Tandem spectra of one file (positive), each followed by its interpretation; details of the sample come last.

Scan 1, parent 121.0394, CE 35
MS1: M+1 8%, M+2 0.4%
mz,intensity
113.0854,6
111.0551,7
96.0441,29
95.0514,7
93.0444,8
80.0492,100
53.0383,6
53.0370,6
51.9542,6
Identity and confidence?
Best ion formula, uncertain: C6H5N2O+. Some main peaks are unassigned, so the spectrum may be mixed. Elutes at 169 s.

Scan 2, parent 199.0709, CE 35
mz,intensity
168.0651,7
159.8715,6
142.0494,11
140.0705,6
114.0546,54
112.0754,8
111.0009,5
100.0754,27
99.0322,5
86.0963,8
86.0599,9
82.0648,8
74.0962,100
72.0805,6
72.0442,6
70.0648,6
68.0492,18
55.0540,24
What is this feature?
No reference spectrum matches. No formula scored well. The spectrum may be mixed. Elutes at 186 s.

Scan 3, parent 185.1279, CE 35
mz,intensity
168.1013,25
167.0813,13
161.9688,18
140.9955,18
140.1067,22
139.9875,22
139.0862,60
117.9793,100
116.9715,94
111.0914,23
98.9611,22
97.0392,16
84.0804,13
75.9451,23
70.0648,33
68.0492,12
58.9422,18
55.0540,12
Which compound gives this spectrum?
Best ion formula, uncertain: C9H17N2O2+. This scan alone may not settle the call. Some main peaks are unassigned, so the spectrum may be mixed. The spectrum may be mixed. Elutes at 176 s.

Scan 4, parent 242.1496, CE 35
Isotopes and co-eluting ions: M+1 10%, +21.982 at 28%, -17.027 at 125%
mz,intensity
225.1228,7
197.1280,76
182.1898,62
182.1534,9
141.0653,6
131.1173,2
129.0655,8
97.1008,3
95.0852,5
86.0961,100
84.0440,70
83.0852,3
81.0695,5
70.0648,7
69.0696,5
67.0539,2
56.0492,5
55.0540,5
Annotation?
Tentatively CC(C)CC1NC(=O)C(CCC(N)=O)NC1=O or a related isomer (C11H19N3O3, [M+H]+). Confidence 0.60. Elutes at 181 s.
Peak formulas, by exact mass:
  55.0540 C4H7+
  56.0492 C3H6N+
  69.0696 C5H9+
  70.0648 C4H8N+
  81.0695 C6H9+
  84.0440 C4H6NO+
  86.0961 C5H12N+
  95.0852 C7H11+
  129.0655 C5H9N2O2+
  141.0653 C6H9N2O2+
  197.1280 C10H17N2O2+ loss of CH3NO
  225.1228 C11H17N2O3+ loss of NH3
Structure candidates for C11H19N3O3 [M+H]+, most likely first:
  CC(C)CC1NC(=O)C(CCC(N)=O)NC1=O: 0.60
  something else: 0.40

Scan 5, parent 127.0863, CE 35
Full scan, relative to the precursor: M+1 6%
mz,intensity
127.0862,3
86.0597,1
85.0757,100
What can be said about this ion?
Ion C6H11N2O+, likely [M+H]+ of C6H10N2O; structure open. This scan alone may not settle the call. Confidence 0.80. Elutes at 182 s.
Peak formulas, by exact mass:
  85.0757 C4H9N2+ loss of C2H2O
  127.0862 C6H11N2O+ precursor

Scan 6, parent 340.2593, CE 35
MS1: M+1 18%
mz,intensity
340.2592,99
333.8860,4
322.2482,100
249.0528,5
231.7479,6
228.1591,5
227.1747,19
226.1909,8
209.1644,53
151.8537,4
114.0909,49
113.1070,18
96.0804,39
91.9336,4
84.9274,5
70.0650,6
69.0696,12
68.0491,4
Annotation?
Likely O=C1CCCCCNC(=O)CCCCCNC(=O)CCCCCN1 (C18H33N3O3, [M+H]+). Confidence 0.75. Elutes at 184 s.
Peak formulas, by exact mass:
  68.0491 C4H6N+
  69.0696 C5H9+
  70.0650 C4H8N+
  96.0804 C6H10N+
  113.1070 C6H13N2+
  114.0909 C6H12NO+
  209.1644 C12H21N2O+
  226.1909 C12H24N3O+
  227.1747 C12H23N2O2+
  228.1591 C12H22NO3+
  322.2482 C18H32N3O2+ loss of H2O
  340.2592 C18H34N3O3+ precursor
Structure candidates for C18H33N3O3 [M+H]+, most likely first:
  O=C1CCCCCNC(=O)CCCCCNC(=O)CCCCCN1: 0.75
  something else: 0.25

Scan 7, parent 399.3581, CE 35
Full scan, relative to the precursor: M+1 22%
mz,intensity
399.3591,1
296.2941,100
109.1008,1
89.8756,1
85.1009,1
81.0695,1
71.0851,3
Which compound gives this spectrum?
Likely pendecamaine, CCCCCCCCCCCCCCCC(=O)NCCC[N+](C)(C)CC(=O)[O-] or a close isomer (C23H46N2O3, [M+H]+). Confidence 0.81. Elutes at 176 s.
Peak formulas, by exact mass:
  296.2941 C19H38NO+
  399.3591 C23H47N2O3+ precursor
Structure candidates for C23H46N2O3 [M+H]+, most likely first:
  pendecamaine, CCCCCCCCCCCCCCCC(=O)NCCC[N+](C)(C)CC(=O)[O-]: 0.81
  something else: 0.19

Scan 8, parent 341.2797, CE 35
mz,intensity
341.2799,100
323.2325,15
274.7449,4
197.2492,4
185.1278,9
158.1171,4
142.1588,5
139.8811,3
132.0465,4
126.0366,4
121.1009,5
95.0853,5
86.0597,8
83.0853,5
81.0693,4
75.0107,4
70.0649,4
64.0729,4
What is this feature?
Composition C19H37N2O3+; not identified further. This scan alone may not settle the call. Confidence 0.94. Elutes at 170 s.
Peak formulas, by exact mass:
  70.0649 C4H8N+
  81.0693 C6H9+
  83.0853 C6H11+
  86.0597 C4H8NO+
  95.0853 C7H11+
  121.1009 C9H13+
  142.1588 C9H20N+
  158.1171 C8H16NO2+
  185.1278 C9H17N2O2+
  341.2799 C19H37N2O3+ precursor

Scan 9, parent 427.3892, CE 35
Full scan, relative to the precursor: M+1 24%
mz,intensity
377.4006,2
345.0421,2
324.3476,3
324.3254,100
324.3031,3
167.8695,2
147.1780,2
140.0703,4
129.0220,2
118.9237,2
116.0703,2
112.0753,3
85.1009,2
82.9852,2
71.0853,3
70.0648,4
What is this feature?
Tentatively carboxymethyl-dimethyl-[3-(octadecanoylamino)propyl]azanium, CCCCCCCCCCCCCCCCCC(=O)NCCC[N+](C)(C)CC(=O)[O-] or a related isomer (C25H50N2O3, [M+H]+). Likely class: Carboxylic acids and derivatives. Confidence 0.52. Elutes at 170 s.
Peak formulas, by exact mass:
  324.3254 C21H42NO+
Structure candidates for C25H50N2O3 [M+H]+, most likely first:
  carboxymethyl-dimethyl-[3-(octadecanoylamino)propyl]azanium, CCCCCCCCCCCCCCCCCC(=O)NCCC[N+](C)(C)CC(=O)[O-]: 0.52
  CC(C)CCCCCCCCCCCCCCC(=O)NCCC[N+](C)(C)CC(=O)[O-]: 0.03
  something else: 0.45

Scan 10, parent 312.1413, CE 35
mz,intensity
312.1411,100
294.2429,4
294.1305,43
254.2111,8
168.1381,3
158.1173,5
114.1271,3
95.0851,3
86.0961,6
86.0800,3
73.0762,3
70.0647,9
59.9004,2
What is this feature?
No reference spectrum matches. Tentative formulas, best first: C13H23NNaO6+ (score 0.60, explains 67%); C19H22NOS+ (score 0.40, explains 59%). Top candidate: [M+Na]+ of C13H23NO6. If C13H23NNaO6+: assigned ions: 294.1305 C13H21NNaO5+, 168.1381 C10H18NO+, 158.1173 C8H16NO2+, 114.1271 C7H16N+, 95.0851 C7H11+, 86.0961 C5H12N+, 70.0647 C4H8N+. Neutral losses: H2O to 294.1305. Elutes at 182 s.

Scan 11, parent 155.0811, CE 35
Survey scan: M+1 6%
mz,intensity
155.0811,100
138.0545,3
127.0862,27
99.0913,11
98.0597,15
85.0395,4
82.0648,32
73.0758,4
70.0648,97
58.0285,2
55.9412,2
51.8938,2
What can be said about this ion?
Likely Cyclo-prolylglycine, O=C1NCC(=O)N2CCCC12 or a close isomer (C7H10N2O2, [M+H]+). Confidence 0.90. Elutes at 178 s.
Peak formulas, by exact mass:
  70.0648 C4H8N+ loss of C3H3NO2
  82.0648 C5H8N+ loss of C2H3NO2
  85.0395 C3H5N2O+ loss of C4H6O
  98.0597 C5H8NO+ loss of C2H3NO
  99.0913 C5H11N2+ loss of C2O2
  127.0862 C6H11N2O+ loss of CO
  155.0811 C7H11N2O2+ precursor
Structure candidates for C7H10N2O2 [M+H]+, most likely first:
  Cyclo-prolylglycine, O=C1NCC(=O)N2CCCC12: 0.90
  something else: 0.10

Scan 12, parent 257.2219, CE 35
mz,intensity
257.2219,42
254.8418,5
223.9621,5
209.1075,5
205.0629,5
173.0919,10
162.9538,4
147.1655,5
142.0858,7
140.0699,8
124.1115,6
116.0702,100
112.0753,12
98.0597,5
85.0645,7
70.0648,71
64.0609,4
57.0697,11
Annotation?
Best ion formula, uncertain: C14H29N2O2+. Confidence 0.62. The spectrum may be mixed. Elutes at 168 s.
Peak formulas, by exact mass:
  57.0697 C4H9+
  70.0648 C4H8N+
  85.0645 C5H9O+
  98.0597 C5H8NO+
  112.0753 C6H10NO+
  116.0702 C5H10NO2+
  124.1115 C8H14N+
  140.0699 C7H10NO2+
  142.0858 C7H12NO2+
  257.2219 C14H29N2O2+ precursor

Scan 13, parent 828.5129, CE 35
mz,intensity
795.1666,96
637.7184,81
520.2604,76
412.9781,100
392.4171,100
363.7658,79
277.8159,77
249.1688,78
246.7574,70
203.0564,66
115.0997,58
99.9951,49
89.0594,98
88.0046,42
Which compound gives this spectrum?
Best ion formula, uncertain: C36H78NO19+. This scan alone may not settle the call. Some main peaks are unassigned, so the spectrum may be mixed. Elutes at 174 s.

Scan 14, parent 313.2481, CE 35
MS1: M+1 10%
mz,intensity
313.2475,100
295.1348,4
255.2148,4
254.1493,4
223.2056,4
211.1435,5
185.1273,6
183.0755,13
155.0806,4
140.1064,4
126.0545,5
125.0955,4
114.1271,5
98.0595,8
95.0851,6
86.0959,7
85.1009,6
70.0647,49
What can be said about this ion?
Composition C17H33N2O3+; not identified further. This scan alone may not settle the call. Confidence 0.94. Elutes at 178 s.
Peak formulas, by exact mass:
  70.0647 C4H8N+
  85.1009 C6H13+
  86.0959 C5H12N+
  95.0851 C7H11+
  98.0595 C5H8NO+
  114.1271 C7H16N+
  125.0955 C8H13O+
  126.0545 C6H8NO2+
  140.1064 C8H14NO+
  155.0806 C7H11N2O2+
  185.1273 C9H17N2O2+
  211.1435 C11H19N2O2+
  223.2056 C15H27O+ loss of C2H6N2O2
  313.2475 C17H33N2O3+ precursor

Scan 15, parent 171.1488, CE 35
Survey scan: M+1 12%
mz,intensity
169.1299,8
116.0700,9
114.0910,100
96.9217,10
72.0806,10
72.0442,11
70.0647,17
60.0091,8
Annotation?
Ion C9H19N2O+, likely [M+H]+ of C9H18N2O; structure open. Confidence 0.82. Elutes at 173 s.
Peak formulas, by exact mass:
  70.0647 C4H8N+
  72.0442 C3H6NO+ loss of C6H13N
  72.0806 C4H10N+ loss of C5H9NO
  114.0910 C6H12NO+ loss of C3H7N

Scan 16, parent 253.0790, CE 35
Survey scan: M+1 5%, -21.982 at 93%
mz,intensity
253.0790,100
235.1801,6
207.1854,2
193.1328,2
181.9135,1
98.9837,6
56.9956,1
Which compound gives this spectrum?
Composition C9H14N2NaO5+; not identified further. This ion alone may not settle the call. Elutes at 173 s.

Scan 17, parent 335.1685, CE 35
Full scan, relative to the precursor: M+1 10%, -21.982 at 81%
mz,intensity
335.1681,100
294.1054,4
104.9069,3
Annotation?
Composition C14H24N4NaO4+; not identified further. This ion alone may not settle the call. Elutes at 181 s.

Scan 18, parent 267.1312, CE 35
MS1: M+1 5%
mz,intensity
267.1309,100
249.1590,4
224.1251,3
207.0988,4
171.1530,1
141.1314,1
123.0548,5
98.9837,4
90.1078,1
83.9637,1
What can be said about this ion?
Best ion formula, uncertain: C11H20N2NaO4+. This scan alone may not settle the call. Confidence 0.87. Elutes at 179 s.
Peak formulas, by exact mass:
  123.0548 C6H7N2O+
  207.0988 C10H16NaO3+ loss of CH4N2O
  224.1251 C10H19NNaO3+ loss of HNCO
  267.1309 C11H20N2NaO4+ precursor

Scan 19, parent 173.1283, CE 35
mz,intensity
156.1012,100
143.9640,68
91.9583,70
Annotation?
Ion C8H17N2O2+, likely [M+H]+ of C8H16N2O2; structure open. The spectrum may be mixed. Elutes at 178 s.

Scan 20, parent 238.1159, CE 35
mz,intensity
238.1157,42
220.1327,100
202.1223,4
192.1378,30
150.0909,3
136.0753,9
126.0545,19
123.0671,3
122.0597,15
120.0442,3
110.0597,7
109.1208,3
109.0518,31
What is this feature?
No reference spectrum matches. No formula scored well. The spectrum may be mixed. Elutes at 169 s.

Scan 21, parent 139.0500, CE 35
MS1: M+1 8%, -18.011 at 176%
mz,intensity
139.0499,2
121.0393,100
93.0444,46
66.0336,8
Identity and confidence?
Likely Urocanic acid, O=C(O)C=Cc1cnc[nH]1 or a close isomer (C6H6N2O2, [M+H]+). Confidence 0.74. Elutes at 169 s.
Peak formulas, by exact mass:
  66.0336 C4H4N+ loss of C2H3NO2
  93.0444 C5H5N2+ loss of CH2O2
  121.0393 C6H5N2O+ loss of H2O
  139.0499 C6H7N2O2+ precursor
Structure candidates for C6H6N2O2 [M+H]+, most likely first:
  Urocanic acid, O=C(O)C=Cc1cnc[nH]1: 0.39
  something else: 0.61

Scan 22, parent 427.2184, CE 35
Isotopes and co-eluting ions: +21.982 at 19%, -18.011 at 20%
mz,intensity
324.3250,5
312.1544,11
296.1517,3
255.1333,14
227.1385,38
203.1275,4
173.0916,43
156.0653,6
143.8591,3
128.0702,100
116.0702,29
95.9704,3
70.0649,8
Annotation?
Best ion formula, uncertain: C19H31N4O7+. Confidence 0.57. Elutes at 187 s.
Peak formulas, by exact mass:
  70.0649 C4H8N+
  116.0702 C5H10NO2+
  128.0702 C6H10NO2+
  156.0653 C7H10NO3+
  173.0916 C7H13N2O3+
  227.1385 C11H19N2O3+
  255.1333 C12H19N2O4+
  312.1544 C14H22N3O5+

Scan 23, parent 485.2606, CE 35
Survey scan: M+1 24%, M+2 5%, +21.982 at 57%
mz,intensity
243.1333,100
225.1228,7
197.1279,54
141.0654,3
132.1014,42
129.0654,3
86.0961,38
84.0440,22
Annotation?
Best ion formula, uncertain: C22H37N4O8+. Confidence 0.90. Elutes at 186 s.
Peak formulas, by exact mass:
  84.0440 C4H6NO+
  86.0961 C5H12N+
  132.1014 C6H14NO2+
  197.1279 C10H17N2O2+
  225.1228 C11H17N2O3+
  243.1333 C11H19N2O4+

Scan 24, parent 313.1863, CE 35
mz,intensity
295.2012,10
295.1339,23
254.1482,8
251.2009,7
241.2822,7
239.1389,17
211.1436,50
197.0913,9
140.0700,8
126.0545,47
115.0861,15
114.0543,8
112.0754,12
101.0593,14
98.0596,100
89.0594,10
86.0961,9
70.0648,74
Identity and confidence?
Ion C14H25N4O4+, likely [M+H]+ of C14H24N4O4; structure open. Likely class: Carboxylic acids and derivatives. Confidence 0.74. The spectrum may be mixed. Elutes at 181 s.
Peak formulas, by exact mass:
  70.0648 C4H8N+
  86.0961 C5H12N+
  98.0596 C5H8NO+
  101.0593 C5H9O2+
  112.0754 C6H10NO+
  114.0543 C5H8NO2+
  115.0861 C5H11N2O+
  126.0545 C6H8NO2+
  140.0700 C7H10NO2+
  197.0913 C9H13N2O3+
  211.1436 C11H19N2O2+
  239.1389 C12H19N2O3+ loss of C2H6N2O
  254.1482 C12H20N3O3+ loss of C2H5NO
Structure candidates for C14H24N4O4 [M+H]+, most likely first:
  CC(C)CC(NC(=O)C1CCCN1C=O)C(=O)NCC(N)=O: 0.12
  CCC(C)C(NC(=O)C1CCCN1C=O)C(=O)NCC(N)=O (in silico): 0.04
  something else: 0.84

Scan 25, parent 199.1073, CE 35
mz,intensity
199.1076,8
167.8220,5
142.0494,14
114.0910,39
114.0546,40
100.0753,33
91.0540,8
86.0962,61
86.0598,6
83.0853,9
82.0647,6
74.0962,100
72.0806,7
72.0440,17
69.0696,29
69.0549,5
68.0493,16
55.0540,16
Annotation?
Ion C9H15N2O3+, likely [M+H]+ of C9H14N2O3; structure open. Likely class: Carboxylic acids and derivatives. Confidence 0.85. The spectrum may be mixed. Elutes at 173 s.
Peak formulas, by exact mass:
  55.0540 C4H7+
  68.0493 C4H6N+
  69.0696 C5H9+
  72.0440 C3H6NO+
  72.0806 C4H10N+
  74.0962 C4H12N+
  82.0647 C5H8N+
  83.0853 C6H11+
  86.0598 C4H8NO+
  86.0962 C5H12N+
  91.0540 C7H7+
  100.0753 C5H10NO+ loss of C4H5NO2
  114.0546 C5H8NO2+ loss of C4H7NO
  114.0910 C6H12NO+ loss of C3H3NO2
  142.0494 C6H8NO3+ loss of C3H7N
  199.1076 C9H15N2O3+ precursor

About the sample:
Acquired on: Obitrap ID-X Tribrid
Sample: method: HILIC, positive ESI, metabolomics; run type: pooled QC; material: Bone
Project: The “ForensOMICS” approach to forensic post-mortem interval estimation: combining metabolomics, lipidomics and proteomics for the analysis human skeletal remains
